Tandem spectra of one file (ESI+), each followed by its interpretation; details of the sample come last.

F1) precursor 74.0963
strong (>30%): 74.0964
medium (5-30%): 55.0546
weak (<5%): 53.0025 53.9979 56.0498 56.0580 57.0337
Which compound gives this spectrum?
Best ion formula, uncertain: C4H12N+. Retention 13.0 min.

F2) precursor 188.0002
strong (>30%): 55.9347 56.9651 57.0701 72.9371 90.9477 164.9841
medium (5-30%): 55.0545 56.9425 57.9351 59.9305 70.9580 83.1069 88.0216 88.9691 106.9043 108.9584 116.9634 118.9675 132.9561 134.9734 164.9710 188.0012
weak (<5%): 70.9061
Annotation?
Likely inorganic or metal-containing ion. Retention 13.0 min.

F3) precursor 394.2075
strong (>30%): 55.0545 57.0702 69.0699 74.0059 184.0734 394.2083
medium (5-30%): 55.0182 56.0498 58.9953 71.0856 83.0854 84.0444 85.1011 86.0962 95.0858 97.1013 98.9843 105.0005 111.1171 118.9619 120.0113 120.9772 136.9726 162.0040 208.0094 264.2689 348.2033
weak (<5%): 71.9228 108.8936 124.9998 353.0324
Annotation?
By mass alone: 111.1171 C8H15+, 97.1013 C7H13+, 95.0858 C7H11+, 86.0962 C5H12N+, 85.1011 C6H13+, 84.0444 C4H6NO+, 83.0854 C6H11+, 71.0856 C5H11+, 69.0699 C5H9+, 57.0702 C4H9+, 56.0498 C3H6N+, 55.0545 C4H7+, 55.0182 C3H3O+. Candidate ion formulas, none certain: C18H36NO4S2+ (score 0.18, explains 90%). Retention 13.0 min.

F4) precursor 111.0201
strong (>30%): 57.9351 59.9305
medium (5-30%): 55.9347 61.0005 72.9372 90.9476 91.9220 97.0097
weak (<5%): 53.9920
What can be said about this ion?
Likely inorganic or metal-containing ion. Retention 13.0 min.

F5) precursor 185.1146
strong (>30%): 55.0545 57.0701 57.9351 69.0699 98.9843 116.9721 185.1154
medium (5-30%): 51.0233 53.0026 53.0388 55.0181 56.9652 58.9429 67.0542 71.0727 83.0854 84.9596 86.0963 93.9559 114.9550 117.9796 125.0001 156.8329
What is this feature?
By mass alone: 57.0701 C4H9+. Retention 13.0 min.

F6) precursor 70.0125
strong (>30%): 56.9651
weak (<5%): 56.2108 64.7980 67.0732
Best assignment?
Likely inorganic or metal-containing ion. A better scan would help confirm this. Retention 13.0 min.

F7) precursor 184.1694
strong (>30%): 184.1696 [precursor]
medium (5-30%): 55.0545 [C4H7+] 57.0700 [C4H9+] 57.9351 69.0700 [C5H9+] 71.0730 83.0854 [C6H11+] 86.0965 [C5H12N+ loss of C6H10O] 98.9841 116.9718
weak (<5%): 50.0155 51.0233 [C4H3+] 51.9404 53.0025 [C3HO+] 53.0391 [C4H5+] 55.0181 [C3H3O+] 55.9347 56.9651 58.9429 60.0811 [C3H10N+] 61.9280 67.0543 [C5H7+] 72.9371 75.9455 79.0541 [C6H7+] 81.0698 [C6H9+] 82.0649 [C5H8N+] 93.0698 [C7H9+ loss of C4H13NO] 95.0491 [C6H7O+ loss of C5H15N] 117.9797 124.9598 124.9997 132.9671 137.9717 148.9610 175.1391
What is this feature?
Best ion formula, uncertain: C11H22NO+. Retention 13.0 min.

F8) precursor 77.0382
strong (>30%): 50.0155 [C4H2+•] 51.0233 [C4H3+ loss of C2H2]
medium (5-30%): 53.0389 77.0386 [precursor]
weak (<5%): 51.5337 52.0265 53.0025 64.3568 66.9415
What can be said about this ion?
Best ion formula, uncertain: C6H5+. Retention 13.0 min.

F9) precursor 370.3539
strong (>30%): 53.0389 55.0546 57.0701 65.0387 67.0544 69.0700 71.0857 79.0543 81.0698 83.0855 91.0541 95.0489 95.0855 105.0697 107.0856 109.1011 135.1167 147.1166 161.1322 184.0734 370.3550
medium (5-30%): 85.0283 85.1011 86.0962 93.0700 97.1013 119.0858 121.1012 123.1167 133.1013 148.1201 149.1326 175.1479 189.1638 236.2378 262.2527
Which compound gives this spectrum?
By mass alone: 161.1322 C12H17+, 149.1326 C11H17+, 147.1166 C11H15+, 135.1167 C10H15+, 133.1013 C10H13+, 123.1167 C9H15+, 121.1012 C9H13+, 119.0858 C9H11+, 109.1011 C8H13+, 107.0856 C8H11+, 105.0697 C8H9+, 97.1013 C7H13+, 95.0855 C7H11+, 93.0700 C7H9+, 91.0541 C7H7+, 86.0962 C5H12N+, 85.1011 C6H13+, 85.0283 C4H5O2+, 83.0855 C6H11+, 81.0698 C6H9+, 79.0543 C6H7+, 71.0857 C5H11+, 69.0700 C5H9+, 67.0544 C5H7+, 65.0387 C5H5+, 57.0701 C4H9+, 55.0546 C4H7+, 53.0389 C4H5+. Retention 13.0 min.

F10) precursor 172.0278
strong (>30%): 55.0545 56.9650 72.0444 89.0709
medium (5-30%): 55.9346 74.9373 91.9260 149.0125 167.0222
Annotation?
By mass alone: 55.0545 C4H7+. Retention 13.0 min.

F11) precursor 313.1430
strong (>30%): 91.0542 [C7H7+]
medium (5-30%): 65.0387 [C5H5+] 92.0576 149.0233 [C8H5O3+]
weak (<5%): 50.0155 53.0025 57.0701 63.0232 150.0264 205.0859
What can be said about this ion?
[M+H]+ of C19H20O4; probably Benzyl butyl phthalate, CCCCOC(=O)c1ccccc1C(=O)OCc1ccccc1 or a near isomer. Retention 13.0 min.
Possible structures for C19H20O4 [M+H]+ (probability): 83% Benzyl butyl phthalate, CCCCOC(=O)c1ccccc1C(=O)OCc1ccccc1; 17% not listed

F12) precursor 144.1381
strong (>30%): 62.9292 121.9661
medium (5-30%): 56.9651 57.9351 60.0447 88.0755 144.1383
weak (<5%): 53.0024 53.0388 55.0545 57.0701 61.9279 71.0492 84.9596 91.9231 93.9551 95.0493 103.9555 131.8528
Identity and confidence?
Composition C8H18NO+; not identified further. A better scan would help confirm this. Some main peaks are unassigned, so the spectrum may be mixed. Retention 13.0 min.

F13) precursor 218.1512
strong (>30%): 50.0155 [C4H2+•] 51.0233 [C4H3+] 53.0389 [C4H5+] 95.0491 [C6H7O+] 96.0525 141.0003 218.1513 [precursor]
medium (5-30%): 52.0268 54.0423 57.0702 [C4H9+] 105.0449 142.9960 143.9996 161.0261
weak (<5%): 55.0547 [C4H7+] 63.0907 77.0385 [C6H5+] 106.0475 116.1569
What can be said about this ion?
Likely formula C12H21NO ([M+Na]+, ion C12H21NNaO+). This ion alone may not settle the call. Retention 13.1 min.

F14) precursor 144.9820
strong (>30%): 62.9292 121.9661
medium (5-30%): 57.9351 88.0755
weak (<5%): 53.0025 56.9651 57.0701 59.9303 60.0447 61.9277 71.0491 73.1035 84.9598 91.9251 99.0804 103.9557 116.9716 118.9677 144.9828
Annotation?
Likely inorganic or metal-containing ion. Retention 13.1 min.

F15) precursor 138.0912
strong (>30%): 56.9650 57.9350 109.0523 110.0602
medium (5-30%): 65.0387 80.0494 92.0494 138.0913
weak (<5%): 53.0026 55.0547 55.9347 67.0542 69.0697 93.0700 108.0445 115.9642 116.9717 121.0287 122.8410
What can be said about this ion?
Composition C8H12NO+; not identified further. Some main peaks are unassigned, so the spectrum may be mixed. Retention 13.1 min.

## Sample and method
Species: Homo sapiens
Mass spectrometer: Q Exactive
Sample: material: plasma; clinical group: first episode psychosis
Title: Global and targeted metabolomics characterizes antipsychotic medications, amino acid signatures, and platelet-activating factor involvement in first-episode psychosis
